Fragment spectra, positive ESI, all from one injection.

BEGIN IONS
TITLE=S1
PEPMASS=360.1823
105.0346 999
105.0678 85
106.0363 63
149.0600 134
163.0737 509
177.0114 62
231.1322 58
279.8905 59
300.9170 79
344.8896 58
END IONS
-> Tentative composition C20H26NO5+. Retention 124 s.
Candidates for C20H22O5 [M+NH4]+, with the chance of each: Di(propylene glycol) dibenzoate, CC(COCC(C)OC(=O)c1ccccc1)OC(=O)c1ccccc1 (29%) | 2-(2-benzoyloxypropoxy)propyl benzoate, CC(COC(=O)c1ccccc1)OCC(C)OC(=O)c1ccccc1 (19%) | 2-(1-benzoyloxypropan-2-yloxy)propyl benzoate, CC(COC(=O)c1ccccc1)OC(C)COC(=O)c1ccccc1 (6%) | 3-(3-benzoyloxypropoxy)propyl benzoate, O=C(OCCCOCCCOC(=O)c1ccccc1)c1ccccc1 (4%) | something else (42%)
Peak assignments: 105.0346 C7H5O+ | 149.0600 C9H9O2+ | 163.0737 C10H11O2+ (loss of C10H15NO3)

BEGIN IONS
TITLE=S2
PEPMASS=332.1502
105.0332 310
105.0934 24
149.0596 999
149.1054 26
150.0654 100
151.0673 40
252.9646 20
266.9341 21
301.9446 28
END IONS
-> Tentative composition C18H22NO5+. This ion alone may not settle the call. Retention 291 s.
Peak assignments: 105.0332 C7H5O+ | 149.0596 C9H9O2+ (loss of C9H13NO3)

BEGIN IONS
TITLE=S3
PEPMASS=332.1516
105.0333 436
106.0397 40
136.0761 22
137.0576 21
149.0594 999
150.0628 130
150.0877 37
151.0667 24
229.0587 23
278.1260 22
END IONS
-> Tentatively Diethylene glycol dibenzoate, O=C(OCCOCCOC(=O)c1ccccc1)c1ccccc1 (C18H18O5, [M+NH4]+). Class: Benzene and substituted derivatives. Retention 473 s.
Candidates for C18H18O5 [M+NH4]+, with the chance of each: Diethylene glycol dibenzoate, O=C(OCCOCCOC(=O)c1ccccc1)c1ccccc1 (54%) | something else (46%)
Peak assignments: 105.0333 C7H5O+ | 149.0594 C9H9O2+ (loss of C9H13NO3)

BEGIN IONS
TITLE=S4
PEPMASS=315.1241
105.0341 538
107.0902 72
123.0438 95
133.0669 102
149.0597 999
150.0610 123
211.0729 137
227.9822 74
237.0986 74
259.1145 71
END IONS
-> Tentatively Diethylene glycol dibenzoate, O=C(OCCOCCOC(=O)c1ccccc1)c1ccccc1 (C18H18O5, [M+H]+). Retention 531 s.
Candidates for C18H18O5 [M+H]+, with the chance of each: Diethylene glycol dibenzoate, O=C(OCCOCCOC(=O)c1ccccc1)c1ccccc1 (52%) | something else (48%)
Peak assignments: 105.0341 C7H5O+ | 123.0438 C7H7O2+ (loss of C11H12O3) | 149.0597 C9H9O2+ (loss of C9H10O3) | 211.0729 C14H11O2+ (loss of C4H8O3)

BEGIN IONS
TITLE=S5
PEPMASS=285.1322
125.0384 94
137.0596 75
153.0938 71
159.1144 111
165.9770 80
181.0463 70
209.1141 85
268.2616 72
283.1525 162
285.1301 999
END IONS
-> Tentative composition C12H22NaO6+. This ion alone may not settle the call. Retention 531 s.

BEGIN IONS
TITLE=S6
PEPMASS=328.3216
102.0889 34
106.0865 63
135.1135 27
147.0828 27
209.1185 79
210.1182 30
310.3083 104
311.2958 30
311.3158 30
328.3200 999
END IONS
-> Tentative composition C20H42NO2+. Retention 585 s.

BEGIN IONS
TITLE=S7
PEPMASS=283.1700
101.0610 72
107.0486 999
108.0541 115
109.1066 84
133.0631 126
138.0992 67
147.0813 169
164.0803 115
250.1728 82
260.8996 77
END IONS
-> Tentative composition C19H23O2+. Retention 596 s.
Peak assignments: 101.0610 C5H9O2+ (loss of C14H14) | 107.0486 C7H7O+ (loss of C12H16O) | 133.0631 C9H9O+ (loss of C10H14O) | 147.0813 C10H11O+ (loss of C9H12O)

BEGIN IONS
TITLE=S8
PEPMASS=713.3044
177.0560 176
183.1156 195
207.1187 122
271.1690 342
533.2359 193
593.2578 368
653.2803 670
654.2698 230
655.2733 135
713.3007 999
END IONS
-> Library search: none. Formula: undetermined. Mass differences fit C2H4O2 to 653.2803, C6H12O6 to 533.2359. Retention 622 s.

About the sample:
Study organism: Colostethus panamansis
Mass spectrometer: maXis
Extract: ethyl acetate
Medium: R2A broth
Setting: dorsal skin
Title: 3D molecular cartography of the Panamanian rocket frog Colostethus panamansis (Dendrobatidae)
